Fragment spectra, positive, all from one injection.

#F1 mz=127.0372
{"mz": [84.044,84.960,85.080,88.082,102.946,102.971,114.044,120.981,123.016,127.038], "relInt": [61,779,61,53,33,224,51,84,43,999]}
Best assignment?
Reads as inorganic or metal-containing ion. Eluted at 41 s.

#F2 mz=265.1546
{"mz": [89.106,117.033,117.079,120.083,136.088,145.028,146.032,149.057,177.054,178.057,205.009,232.057,248.129,265.153], "relInt": [59,35,29,37,27,258,26,79,999,181,35,31,55,580], "assignment": ["C4H13N2+","","","","","C9H5O2+","","","C10H9O3+ loss of C4H12N2","","","","C14H18NO3+ loss of NH3","C14H21N2O3+ (precursor)"]}
What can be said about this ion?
Tentatively Feruloylputrescine, COc1cc(C=CC(=O)NCCCCN)ccc1O or a related isomer (C14H20N2O3, [M+H]+). A better scan would help confirm this. Eluted at 111 s.
Chance of each structure for C14H20N2O3 [M+H]+: 40% Feruloylputrescine, COc1cc(C=CC(=O)NCCCCN)ccc1O; 20% COc1ccc(C=CC(=O)NCCCCN)cc1O; 40% not listed

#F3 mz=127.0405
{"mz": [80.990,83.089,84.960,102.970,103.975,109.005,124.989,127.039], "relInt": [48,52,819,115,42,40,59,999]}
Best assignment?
Reads as inorganic or metal-containing ion. Eluted at 74 s.

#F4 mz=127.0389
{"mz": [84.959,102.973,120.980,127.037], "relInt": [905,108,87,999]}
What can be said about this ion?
Best ion formula, uncertain: C6H7O3+. A better scan would help confirm this. Much of the strong signal is not assigned to this ion. Eluted at 95 s.

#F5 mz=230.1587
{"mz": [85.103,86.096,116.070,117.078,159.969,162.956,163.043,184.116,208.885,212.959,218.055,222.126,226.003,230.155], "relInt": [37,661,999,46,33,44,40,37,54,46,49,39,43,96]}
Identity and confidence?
Best ion formula, uncertain: C11H21N2O3+. The selected precursor is its M+1 isotope peak. Eluted at 66 s.

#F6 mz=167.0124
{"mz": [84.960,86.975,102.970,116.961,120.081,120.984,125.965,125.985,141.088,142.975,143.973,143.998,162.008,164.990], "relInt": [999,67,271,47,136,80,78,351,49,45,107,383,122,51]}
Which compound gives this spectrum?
Reads as inorganic or metal-containing ion. Eluted at 83 s.

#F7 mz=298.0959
{"mz": [86.092,123.092,136.062,137.063,141.097,143.087,185.047,219.917,240.247,253.049,253.134,272.190,281.087,298.098], "relInt": [45,74,999,214,53,82,53,64,51,90,53,47,58,247], "assignment": ["","C7H11N2+","C5H6N5+","","","","","","","","","","","C11H16N5O3S+ (precursor)"]}
Best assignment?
Tentatively 5'-methylthioadenosine, CSCC1OC(n2cnc3c(N)ncnc32)C(O)C1O or a related isomer (C11H15N5O3S, [M+H]+). Class: 5'-deoxyribonucleosides. Eluted at 61 s.
Chance of each structure for C11H15N5O3S [M+H]+: 23% 5'-methylthioadenosine, CSCC1OC(n2cnc3c(N)ncnc32)C(O)C1O; 77% not listed

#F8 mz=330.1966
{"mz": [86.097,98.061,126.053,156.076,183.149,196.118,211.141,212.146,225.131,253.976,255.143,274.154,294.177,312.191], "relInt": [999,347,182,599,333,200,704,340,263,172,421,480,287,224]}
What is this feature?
By mass alone: 156.076 C6H10N3O2+. No formula scored well. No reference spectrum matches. Eluted at 114 s.

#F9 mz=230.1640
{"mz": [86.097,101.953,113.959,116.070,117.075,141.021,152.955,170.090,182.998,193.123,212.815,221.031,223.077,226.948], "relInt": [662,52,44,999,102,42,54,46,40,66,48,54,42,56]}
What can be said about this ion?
By mass alone: 86.097 C5H12N+. Often a marker: 86.097 (leucine or isoleucine immonium); isomers are possible. No formula scored well. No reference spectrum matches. Eluted at 67 s.

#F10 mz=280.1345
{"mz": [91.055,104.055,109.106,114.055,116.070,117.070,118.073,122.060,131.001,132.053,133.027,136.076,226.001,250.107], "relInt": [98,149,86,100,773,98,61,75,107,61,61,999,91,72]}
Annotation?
By mass alone: 136.076 C8H10NO+, 122.060 C7H8NO+, 117.070 C9H9+, 116.070 C5H10NO2+, 114.055 C5H8NO2+, 91.055 C7H7+. Often a marker: 136.076 (tyrosine immonium); isomers are possible. No formula scored well. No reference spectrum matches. Eluted at 43 s.

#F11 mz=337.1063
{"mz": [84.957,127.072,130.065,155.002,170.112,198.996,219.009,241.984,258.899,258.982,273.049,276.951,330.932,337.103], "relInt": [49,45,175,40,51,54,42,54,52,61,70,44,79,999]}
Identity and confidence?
Best ion formula, uncertain: C18H18NaO5+. This ion alone may not settle the call. Eluted at 71 s.

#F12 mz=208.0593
{"mz": [105.041,116.049,130.065,135.002,144.045,148.029,151.041,162.011,162.054,163.058,177.007,190.049,204.986,208.060], "relInt": [63,85,106,72,72,66,85,142,999,148,66,217,87,320], "assignment": ["","C8H6N+ loss of C2H4O4","C9H8N+ loss of CH2O4","","","","","","C9H8NO2+ loss of CH2O2","","","C10H8NO3+ loss of H2O","","C10H10NO4+ (precursor)"]}
What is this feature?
C10H10NO4+; most likely C10H9NO4 as [M+H]+. No structure assigned. A better scan would help confirm this. Eluted at 96 s.

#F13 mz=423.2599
{"mz": [126.052,127.061,183.150,188.868,195.110,211.143,213.123,214.131,237.030,308.185,310.172,311.178,313.204,423.257], "relInt": [84,80,524,86,114,467,570,191,86,141,387,130,118,999], "assignment": ["","C4H7N4O+","C10H19N2O+","","","C11H19N2O2+","C10H17N2O3+","","","C17H26NO4+","","","C20H27NO2+•","C21H35N4O5+ (precursor)"]}
Which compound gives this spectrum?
Best ion formula, uncertain: C21H35N4O5+. Eluted at 114 s.
Chance of each structure for C21H34N4O5 [M+H]+: 6% CC(C)CC(N)C(=O)N1CCCC1C(=O)N1CCCC1C(=O)N1CCCC1C(=O)O (in silico); 5% CCC(C)C(N)C(=O)N1CCCC1C(=O)N1CCCC1C(=O)N1CCCC1C(=O)O (in silico); 89% not listed

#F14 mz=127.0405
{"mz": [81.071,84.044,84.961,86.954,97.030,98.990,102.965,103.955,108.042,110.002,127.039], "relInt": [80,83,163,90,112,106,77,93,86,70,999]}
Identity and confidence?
Reads as inorganic or metal-containing ion. A better scan would help confirm this. Eluted at 45 s.

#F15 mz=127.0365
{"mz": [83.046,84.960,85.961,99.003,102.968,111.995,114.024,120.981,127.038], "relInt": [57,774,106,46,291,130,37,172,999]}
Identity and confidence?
Reads as inorganic or metal-containing ion. Eluted at 87 s.

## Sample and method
Species: Homo sapiens
Acquired on: impact
Material: feces
Clinical group: healthy
Extract: ethanol-water (9:1)
Method: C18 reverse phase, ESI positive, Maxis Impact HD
Time: day 0
Project: Malawi Legume Study
